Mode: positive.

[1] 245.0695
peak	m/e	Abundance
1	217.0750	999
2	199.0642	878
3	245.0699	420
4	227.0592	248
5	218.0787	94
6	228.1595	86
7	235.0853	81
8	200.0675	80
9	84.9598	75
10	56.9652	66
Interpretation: Likely metal adduct ion. (p = 0.85). It comes off at 59 s.

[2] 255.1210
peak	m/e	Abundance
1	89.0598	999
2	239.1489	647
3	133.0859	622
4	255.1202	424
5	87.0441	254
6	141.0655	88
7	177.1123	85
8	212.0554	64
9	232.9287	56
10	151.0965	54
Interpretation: Best ion formula, uncertain: C11H20NaO5+. This scan alone may not settle the call. (p = 0.62). It comes off at 59 s.

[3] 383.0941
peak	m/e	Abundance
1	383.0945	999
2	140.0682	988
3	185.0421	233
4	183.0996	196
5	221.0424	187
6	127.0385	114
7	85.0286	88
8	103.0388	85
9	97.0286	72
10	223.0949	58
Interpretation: Losses from the precursor: C6H10O5 to 221.0424. C15H20NaO10+; most likely C15H20O10 as [M+Na]+. No structure assigned. It comes off at 63 s.

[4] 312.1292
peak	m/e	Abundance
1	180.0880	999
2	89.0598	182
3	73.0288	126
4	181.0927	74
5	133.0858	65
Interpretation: Losses from the precursor: C5H8O4 to 180.0880. [M+H]+ of C12H17N5O5; a weak lead is N2,N2-Dimethylguanosine, CN(C)c1nc2c(ncn2C2OC(CO)C(O)C2O)c(=O)[nH]1 or something close to it. Likely class: Purine nucleosides. (p = 0.54). It comes off at 48 s.
Possible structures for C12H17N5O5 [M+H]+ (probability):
- N2,N2-Dimethylguanosine, CN(C)c1nc2c(ncn2C2OC(CO)C(O)C2O)c(=O)[nH]1 18%
- OCCNc1ncnc2c1ncn2C1OC(CO)C(O)C1O 3%
- none of these 79%

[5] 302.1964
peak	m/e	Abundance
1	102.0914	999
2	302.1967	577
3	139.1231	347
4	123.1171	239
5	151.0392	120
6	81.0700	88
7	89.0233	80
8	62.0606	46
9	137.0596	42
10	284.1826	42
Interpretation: [M+H]+ of C15H27NO5; best candidate, uncertain: CC1(C)CC(OC(=O)CCC(=O)O)CC(C)(C)N1CCO. (p = 0.60). It comes off at 57 s.
Possible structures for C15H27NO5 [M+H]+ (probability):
- CC1(C)CC(OC(=O)CCC(=O)O)CC(C)(C)N1CCO 60%
- CC1(C)CC(O)CC(C)(C)N1CCOC(=O)CCC(=O)O 5%
- CCON1C(C)(C)CC(OC(=O)CCC(=O)O)CC1(C)C 4%
- CC(O)N1C(C)(C)CC(OC(=O)CCC(=O)O)CC1(C)C 3%
- none of these 28%

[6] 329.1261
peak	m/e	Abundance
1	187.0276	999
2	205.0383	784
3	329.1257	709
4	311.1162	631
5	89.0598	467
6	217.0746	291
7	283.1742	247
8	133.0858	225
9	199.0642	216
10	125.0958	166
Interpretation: Losses from the precursor: H2O to 311.1162. Small ions: 89.0598 C4H9O2+. Formula: undetermined. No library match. It comes off at 62 s.

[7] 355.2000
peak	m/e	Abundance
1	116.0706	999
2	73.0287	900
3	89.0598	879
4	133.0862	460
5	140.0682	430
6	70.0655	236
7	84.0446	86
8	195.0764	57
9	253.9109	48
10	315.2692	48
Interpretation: Small ions: 116.0706 C5H10NO2+, 89.0598 C4H9O2+, 84.0446 C4H6NO+, 73.0287 C3H5O2+, 70.0655 C4H8N+. Formula: undetermined. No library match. It comes off at 48 s.

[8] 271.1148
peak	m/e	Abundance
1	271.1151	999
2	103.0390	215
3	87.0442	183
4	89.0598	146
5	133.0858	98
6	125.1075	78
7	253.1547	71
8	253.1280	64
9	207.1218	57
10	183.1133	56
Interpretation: Probably not a sample metabolite as such: magnesium adduct ion, MgC13H20O3Na+. (p = 0.53). It comes off at 63 s.

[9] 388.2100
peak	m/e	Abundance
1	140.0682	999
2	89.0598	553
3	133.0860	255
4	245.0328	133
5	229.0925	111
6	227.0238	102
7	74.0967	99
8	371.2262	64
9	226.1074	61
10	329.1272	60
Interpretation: Best ion formula, uncertain: C22H30NO5+. This scan alone may not settle the call. Some main peaks are unassigned, so the spectrum may be mixed. It comes off at 61 s.

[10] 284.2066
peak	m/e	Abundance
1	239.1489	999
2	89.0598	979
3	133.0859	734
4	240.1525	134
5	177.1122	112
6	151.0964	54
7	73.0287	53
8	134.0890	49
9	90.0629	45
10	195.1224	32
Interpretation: Losses from the precursor: C2H7N to 239.1489. [M+NH4]+ of C12H26O6; best candidate, uncertain: 3,6,9,12,15-Pentaoxaheptadecan-1-ol, CCOCCOCCOCCOCCOCCO. Likely class: Organooxygen compounds. (p = 0.55). It comes off at 60 s.
Possible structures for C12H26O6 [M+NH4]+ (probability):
- 3,6,9,12,15-Pentaoxaheptadecan-1-ol, CCOCCOCCOCCOCCOCCO 55%
- none of these 45%

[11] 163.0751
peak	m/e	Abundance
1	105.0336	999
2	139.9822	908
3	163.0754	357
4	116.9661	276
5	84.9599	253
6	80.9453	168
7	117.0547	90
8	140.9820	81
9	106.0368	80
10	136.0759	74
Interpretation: Ion formula C10H11O2+; adduct and structure open. May be an in-source fragment. Some main peaks are unassigned, so the spectrum may be mixed. It comes off at 52 s.

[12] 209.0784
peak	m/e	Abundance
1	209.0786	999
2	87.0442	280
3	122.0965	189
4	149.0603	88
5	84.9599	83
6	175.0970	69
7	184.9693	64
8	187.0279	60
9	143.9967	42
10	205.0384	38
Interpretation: Ion formula C9H14NaO4+; adduct and structure open. This ion alone may not settle the call. It comes off at 58 s.

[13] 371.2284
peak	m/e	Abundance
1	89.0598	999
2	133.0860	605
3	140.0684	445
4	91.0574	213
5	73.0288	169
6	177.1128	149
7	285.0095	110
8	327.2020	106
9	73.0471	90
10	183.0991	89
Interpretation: [M+H]+ of C16H34O9, probably Octaethylene glycol, OCCOCCOCCOCCOCCOCCOCCOCCO. Likely class: Organooxygen compounds. (p = 0.88). It comes off at 58 s.
Possible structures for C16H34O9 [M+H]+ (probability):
- Octaethylene glycol, OCCOCCOCCOCCOCCOCCOCCOCCO 88%
- none of these 12%

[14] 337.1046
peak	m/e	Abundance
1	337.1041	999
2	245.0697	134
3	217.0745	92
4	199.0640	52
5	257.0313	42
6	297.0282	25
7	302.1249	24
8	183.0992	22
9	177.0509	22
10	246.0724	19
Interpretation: Best ion formula, uncertain: C18H18NaO5+. This scan alone may not settle the call. It comes off at 59 s.

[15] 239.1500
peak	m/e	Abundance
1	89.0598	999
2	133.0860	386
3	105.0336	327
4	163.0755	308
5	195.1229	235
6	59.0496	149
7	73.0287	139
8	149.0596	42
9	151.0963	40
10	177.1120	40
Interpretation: [M+H]+ of C10H22O6; probably pentaethylene glycol, OCCOCCOCCOCCOCCO or a near isomer. Likely class: Organooxygen compounds. (p = 0.73). It comes off at 53 s.
Possible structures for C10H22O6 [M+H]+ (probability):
- pentaethylene glycol, OCCOCCOCCOCCOCCO 45%
- none of these 55%

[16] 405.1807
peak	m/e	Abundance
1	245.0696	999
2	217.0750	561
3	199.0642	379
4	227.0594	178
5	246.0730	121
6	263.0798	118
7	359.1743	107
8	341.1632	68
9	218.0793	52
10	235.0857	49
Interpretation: Losses from the precursor: CH2O2 to 359.1743. Ranked ion formulas (unconfirmed): C16H29N4O6S+ (93% of fragment height). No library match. It comes off at 60 s.

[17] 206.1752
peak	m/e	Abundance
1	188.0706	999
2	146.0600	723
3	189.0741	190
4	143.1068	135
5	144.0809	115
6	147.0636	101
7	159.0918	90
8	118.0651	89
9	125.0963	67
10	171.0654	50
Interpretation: Best ion formula, uncertain: C10H24NO3+. This scan alone may not settle the call. Some main peaks are unassigned, so the spectrum may be mixed. It comes off at 58 s.

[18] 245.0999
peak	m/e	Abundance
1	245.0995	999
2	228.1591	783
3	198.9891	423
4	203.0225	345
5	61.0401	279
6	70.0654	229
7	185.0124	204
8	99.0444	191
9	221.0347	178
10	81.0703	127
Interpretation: Small ions: 81.0703 C6H9+, 70.0654 C4H8N+. Formula: undetermined. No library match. It comes off at 52 s.

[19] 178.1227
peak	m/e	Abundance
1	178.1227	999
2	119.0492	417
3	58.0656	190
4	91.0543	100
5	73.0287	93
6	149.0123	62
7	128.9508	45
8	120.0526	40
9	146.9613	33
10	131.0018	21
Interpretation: Losses from the precursor: C3H9N to 119.0492. C11H16NO+; most likely C11H16NO as [M]+. No structure assigned. (p = 0.83). It comes off at 56 s.
Possible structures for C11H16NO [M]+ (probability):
- trimethyl(phenacyl)azanium, C[N+](C)(C)CC(=O)c1ccccc1 52%
- none of these 48%

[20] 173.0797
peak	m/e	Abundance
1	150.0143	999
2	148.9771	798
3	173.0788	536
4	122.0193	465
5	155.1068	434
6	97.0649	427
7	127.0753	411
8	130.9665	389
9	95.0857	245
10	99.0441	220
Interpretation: Losses from the precursor: CH2O2 to 127.0753. Small ions: 95.0857 C7H11+. Formula: undetermined. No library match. It comes off at 55 s.

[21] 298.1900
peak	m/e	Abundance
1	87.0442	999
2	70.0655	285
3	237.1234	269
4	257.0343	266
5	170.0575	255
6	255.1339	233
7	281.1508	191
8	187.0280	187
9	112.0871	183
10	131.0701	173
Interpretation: Small ions: 87.0442 C4H7O2+, 70.0655 C4H8N+. Formula: undetermined. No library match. It comes off at 61 s.

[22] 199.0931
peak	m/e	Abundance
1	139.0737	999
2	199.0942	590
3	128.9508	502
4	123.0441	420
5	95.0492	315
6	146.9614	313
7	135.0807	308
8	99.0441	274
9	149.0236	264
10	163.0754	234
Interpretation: Best ion formula, uncertain: C8H16NaO4+. This ion alone may not settle the call. It comes off at 51 s.

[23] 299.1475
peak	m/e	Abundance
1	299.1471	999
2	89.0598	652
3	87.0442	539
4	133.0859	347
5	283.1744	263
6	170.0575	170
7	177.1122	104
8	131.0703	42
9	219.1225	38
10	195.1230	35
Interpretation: Best ion formula, uncertain: C15H23O6+. This spectrum alone may not be enough to confirm it. (p = 0.54). It comes off at 56 s.

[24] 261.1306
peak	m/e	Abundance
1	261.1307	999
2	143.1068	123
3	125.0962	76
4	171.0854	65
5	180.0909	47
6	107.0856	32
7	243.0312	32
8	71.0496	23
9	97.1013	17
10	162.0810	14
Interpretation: [M+Na]+ of C10H22O6, probably pentaethylene glycol, OCCOCCOCCOCCOCCO. Likely class: Organooxygen compounds. This ion alone may not settle the call. (p = 0.84). It comes off at 60 s.

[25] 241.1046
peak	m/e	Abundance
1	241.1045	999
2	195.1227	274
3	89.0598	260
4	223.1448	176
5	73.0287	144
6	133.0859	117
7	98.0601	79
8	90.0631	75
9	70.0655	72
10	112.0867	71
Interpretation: Small ions: 89.0598 C4H9O2+, 73.0287 C3H5O2+, 70.0655 C4H8N+. Formula: undetermined. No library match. It comes off at 57 s.

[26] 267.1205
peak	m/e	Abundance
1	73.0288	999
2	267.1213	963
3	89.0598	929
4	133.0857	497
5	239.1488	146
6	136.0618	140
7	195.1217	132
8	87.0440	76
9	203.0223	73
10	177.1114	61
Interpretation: C12H20NaO5+; most likely C12H20O5 as [M+Na]+. No structure assigned. This scan alone may not settle the call. (p = 0.77). It comes off at 52 s.

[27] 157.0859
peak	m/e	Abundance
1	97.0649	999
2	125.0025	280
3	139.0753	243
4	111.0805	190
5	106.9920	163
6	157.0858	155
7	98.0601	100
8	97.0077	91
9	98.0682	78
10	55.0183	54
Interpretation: Losses from the precursor: H2O to 139.0753, CH2O2 to 111.0805, C2H4O2 to 97.0649. C8H13O3+; most likely C8H12O3 as [M+H]+. No structure assigned. (p = 0.87). It comes off at 54 s.
Possible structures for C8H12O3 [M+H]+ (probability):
- 6-(2-oxopropyl)oxan-2-one, CC(=O)CC1CCCC(=O)O1 14%
- 5-butanoyloxolan-2-one, CCCC(=O)C1CCC(=O)O1 8%
- 3-(3-oxobutyl)oxolan-2-one, CC(=O)CCC1CCOC1=O 4%
- none of these 74%

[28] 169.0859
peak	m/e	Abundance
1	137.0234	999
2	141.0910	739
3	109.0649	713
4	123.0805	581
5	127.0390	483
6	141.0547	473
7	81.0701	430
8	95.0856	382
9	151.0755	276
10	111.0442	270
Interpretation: Losses from the precursor: CO to 141.0910, C3H6 to 127.0390, CH2O2 to 123.0805, C2H4O2 to 109.0649. C9H13O3+; most likely C9H12O3 as [M+H]+. No structure assigned. (p = 0.76). It comes off at 49 s.
Possible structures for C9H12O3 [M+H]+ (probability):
- Epoxyoxophorone, CC1(C)CC(=O)C2OC2(C)C1=O 5%
- 8-oxaspiro[4.5]decane-7,9-dione, O=C1CC2(CCCC2)CC(=O)O1 5%
- none of these 90%

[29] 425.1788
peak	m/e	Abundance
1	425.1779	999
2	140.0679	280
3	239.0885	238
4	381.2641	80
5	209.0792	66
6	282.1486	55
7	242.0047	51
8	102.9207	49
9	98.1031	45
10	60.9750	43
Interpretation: Ion formula C19H30NaO9+; adduct and structure open. This ion alone may not settle the call. It comes off at 54 s.

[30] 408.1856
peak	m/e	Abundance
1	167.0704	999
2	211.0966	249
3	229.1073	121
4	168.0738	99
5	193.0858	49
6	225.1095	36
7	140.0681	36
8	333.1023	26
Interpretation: [M+NH4]+ of C17H26O10; a weak lead is COc1cc(CC(O)CO)cc(OC)c1OC1OC(CO)C(O)C(O)C1O or something close to it. (p = 0.53). It comes off at 55 s.
Possible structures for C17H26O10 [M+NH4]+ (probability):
- COc1cc(CC(O)CO)cc(OC)c1OC1OC(CO)C(O)C(O)C1O 53%
- Todatriol glucoside, COc1cc(CC(O)COC2OC(CO)C(O)C(O)C2O)cc(O)c1OC 10%
- COc1cc(CC(O)COC2OC(CO)C(O)C(O)C2O)cc(OC)c1O 6%
- none of these 31%

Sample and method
Organism or sample type: Homo sapiens
Instrument: Q Exactive
Time: day 5
Method: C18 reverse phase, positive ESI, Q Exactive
Material: feces
Extract: ethanol-water (9:1)
